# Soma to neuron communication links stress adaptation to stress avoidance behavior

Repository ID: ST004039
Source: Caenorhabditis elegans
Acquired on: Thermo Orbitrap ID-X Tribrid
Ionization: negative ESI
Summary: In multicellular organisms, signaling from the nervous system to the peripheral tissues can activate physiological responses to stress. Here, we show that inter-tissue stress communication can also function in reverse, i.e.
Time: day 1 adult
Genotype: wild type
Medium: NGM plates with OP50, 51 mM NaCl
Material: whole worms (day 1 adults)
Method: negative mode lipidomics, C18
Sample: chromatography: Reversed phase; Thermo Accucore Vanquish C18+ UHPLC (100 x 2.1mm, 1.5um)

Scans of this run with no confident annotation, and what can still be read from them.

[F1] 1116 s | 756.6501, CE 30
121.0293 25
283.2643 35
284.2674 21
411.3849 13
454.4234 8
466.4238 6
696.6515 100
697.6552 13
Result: Ranked ion formulas (unconfirmed): C48H86NO5- (51% of fragment height). Assuming C48H86NO5-: peaks explained: 411.3849 C26H51O3-, 283.2643 C18H35O2-, 121.0293 C7H5O2-. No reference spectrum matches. The spectrum may be mixed.

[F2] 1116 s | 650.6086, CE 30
128.8696 5
253.2178 8 C16H29O2-
254.2491 8 C16H32NO-
295.1008 5
337.3478 12 C23H45O-
338.3488 5
408.3840 17 C26H50NO2-
423.9624 5
602.5903 12
632.5928 7
650.6101 100 precursor
Result: Tentatively the lipid Cer 41:1;O3 (C41H81NO4, [M-H]-). (p = 0.51)

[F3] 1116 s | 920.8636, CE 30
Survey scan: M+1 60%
141.0179 8
664.6238 100 C42H82NO4-
665.6264 9
846.7123 12
Result: Tentative composition C58H114NO6-. (p = 0.66)

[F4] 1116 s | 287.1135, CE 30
59.0138 100 C2H3O2-
203.9738 8
227.9744 14
287.1132 5 precursor
Result: Tentative composition C13H19O7-. (p = 0.56) The spectrum may be mixed.

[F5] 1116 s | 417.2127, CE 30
57.0352 10 C3H5O-
59.0139 100 C2H3O2-
323.6650 11
404.2830 9
Result: Tentative composition C20H33O9-. (p = 0.54) The spectrum may be mixed.

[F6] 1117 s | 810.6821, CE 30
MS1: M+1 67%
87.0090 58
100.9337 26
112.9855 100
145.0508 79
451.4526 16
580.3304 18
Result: No confident formula. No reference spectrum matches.

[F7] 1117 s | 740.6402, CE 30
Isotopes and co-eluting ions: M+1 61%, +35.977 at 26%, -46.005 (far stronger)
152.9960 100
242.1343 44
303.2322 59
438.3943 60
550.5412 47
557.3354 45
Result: Tentative composition C44H86NO7-. This ion alone may not settle the call. Much of the strong signal is not assigned to this ion.

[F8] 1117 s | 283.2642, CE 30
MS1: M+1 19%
59.0139 1 C2H3O2-
99.0447 1 C5H7O2-
201.0259 1
283.2642 100 precursor
Result: Tentative composition C18H35O2-. May be an in-source fragment. (p = 0.68)

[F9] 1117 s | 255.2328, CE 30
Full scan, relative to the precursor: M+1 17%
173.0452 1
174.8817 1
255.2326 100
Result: Tentative composition C16H31O2-. May be an in-source fragment.

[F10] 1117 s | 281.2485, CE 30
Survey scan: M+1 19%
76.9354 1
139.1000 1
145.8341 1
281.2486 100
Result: Ion formula C18H33O2-; adduct and structure open. May be an in-source fragment.

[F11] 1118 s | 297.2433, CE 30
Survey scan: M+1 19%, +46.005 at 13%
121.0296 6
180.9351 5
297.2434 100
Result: Ion formula C18H33O3-; adduct and structure open. This scan alone may not settle the call.

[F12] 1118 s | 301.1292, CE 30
59.0139 100 C2H3O2-
66.9522 33
87.0085 65 C3H3O3-
100.0797 34
121.0301 66 C7H5O2-
145.0656 35 C10H9O-
301.1280 44 precursor
Result: Tentative composition C14H21O7-. (p = 0.68) The spectrum may be mixed.

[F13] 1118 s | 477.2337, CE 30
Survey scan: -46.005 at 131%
59.0139 100 C2H3O2-
59.9302 25
61.9322 29
97.0658 57 C6H9O-
167.0446 23
322.2520 30
343.1969 26 C14H31O9-
Result: Tentative composition C22H37O11-. This scan alone may not settle the call. (p = 0.86)

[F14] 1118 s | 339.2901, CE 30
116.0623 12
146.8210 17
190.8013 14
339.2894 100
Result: Tentative composition C21H39O3-. This scan alone may not settle the call. The spectrum may be mixed.

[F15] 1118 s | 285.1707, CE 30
59.0138 100 C2H3O2-
59.0173 18
75.0283 19
121.0296 46 C7H5O2-
160.0432 23
181.1847 20
285.1709 27 precursor
Result: Tentative composition C15H25O5-. (p = 0.65) The spectrum may be mixed.

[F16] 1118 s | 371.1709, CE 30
59.0138 100 C2H3O2-
166.0766 29
167.7928 31
254.1763 31
Result: Ion formula C18H27O8-; adduct and structure open. This scan alone may not settle the call. (p = 0.97) The spectrum may be mixed.

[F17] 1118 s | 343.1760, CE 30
59.0139 100 C2H3O2-
87.0088 37 C3H3O3-
112.9854 35
117.1281 31 C7H17O-
327.1393 34
Result: Tentative composition C17H27O7-. (p = 0.90) The spectrum may be mixed.

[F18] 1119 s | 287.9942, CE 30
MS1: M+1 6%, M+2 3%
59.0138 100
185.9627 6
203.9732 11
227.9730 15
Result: Neutral losses: C2H4O2 to 227.9730. Ranked ion formulas (unconfirmed): C8H8N3O5P2- (91% of fragment height). If right, neutral C8H9N3O5P2, [M-H]-. Assuming C8H8N3O5P2-: fragment formulas: 227.9730 C6H4N3O3P2-, 203.9732 C4H4N3O3P2-, 59.0138 C2H3O2-. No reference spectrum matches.

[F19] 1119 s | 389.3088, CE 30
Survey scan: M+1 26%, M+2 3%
59.0138 100 C2H3O2-
Result: Tentative composition C22H45O3S-. This scan alone may not settle the call. (p = 0.71)

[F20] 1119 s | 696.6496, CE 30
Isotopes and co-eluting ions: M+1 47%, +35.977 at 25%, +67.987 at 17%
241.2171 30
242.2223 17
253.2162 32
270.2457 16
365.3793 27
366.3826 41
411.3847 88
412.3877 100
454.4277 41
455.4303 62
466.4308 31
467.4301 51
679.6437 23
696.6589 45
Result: Ion formula C43H86NO5-; adduct and structure open.

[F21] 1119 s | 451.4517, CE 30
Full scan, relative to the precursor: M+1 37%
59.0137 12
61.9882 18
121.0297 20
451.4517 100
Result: Ion formula C30H59O2-; adduct and structure open.

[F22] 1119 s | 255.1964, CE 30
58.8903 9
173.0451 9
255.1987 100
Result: Tentative composition C15H27O3-. This scan alone may not settle the call. The spectrum may be mixed.

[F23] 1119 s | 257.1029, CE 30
112.8441 41
153.0926 49 C9H13O2-
257.1047 100 precursor
Result: Ion formula C12H17O6-; adduct and structure open. This scan alone may not settle the call. (p = 0.97) The spectrum may be mixed.

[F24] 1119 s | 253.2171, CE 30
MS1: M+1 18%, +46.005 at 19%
87.1166 12
171.1029 13
209.1545 54 C13H21O2- (C3H8 lost)
253.2164 100 precursor
Result: Likely formula C16H30O2 ([M-H]-, ion C16H29O2-). (p = 0.82)

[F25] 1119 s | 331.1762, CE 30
59.0138 100 C2H3O2-
103.0742 8
225.1177 9
271.1184 17 C13H19O6- (C3H8O lost)
294.9313 8
308.0424 8
331.1752 13 precursor
Result: Ion formula C16H27O7-; adduct and structure open. This scan alone may not settle the call. (p = 0.96) The spectrum may be mixed.

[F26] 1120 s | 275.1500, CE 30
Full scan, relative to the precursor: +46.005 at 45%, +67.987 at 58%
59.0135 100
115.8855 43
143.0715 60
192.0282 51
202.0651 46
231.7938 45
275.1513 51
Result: Ion formula C13H23O6-; adduct and structure open. This scan alone may not settle the call.

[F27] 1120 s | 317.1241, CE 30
59.0137 100 C2H3O2-
71.9087 15
87.0087 27 C3H3O3-
96.8925 15
99.0452 54 C5H7O2-
99.0538 12
113.0605 16 C6H9O2-
139.8254 13
167.8197 14
202.9494 14
235.9738 16
257.1409 16
Result: Ion formula C14H21O8-; adduct and structure open. This scan alone may not settle the call. (p = 0.96) The spectrum may be mixed.

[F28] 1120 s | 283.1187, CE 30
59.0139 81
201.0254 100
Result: Tentative composition C14H19O6-. This ion alone may not settle the call. The spectrum may be mixed.

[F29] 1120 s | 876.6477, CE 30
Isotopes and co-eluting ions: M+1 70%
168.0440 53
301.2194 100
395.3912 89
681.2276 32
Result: Tentative composition C51H91NO8P-.
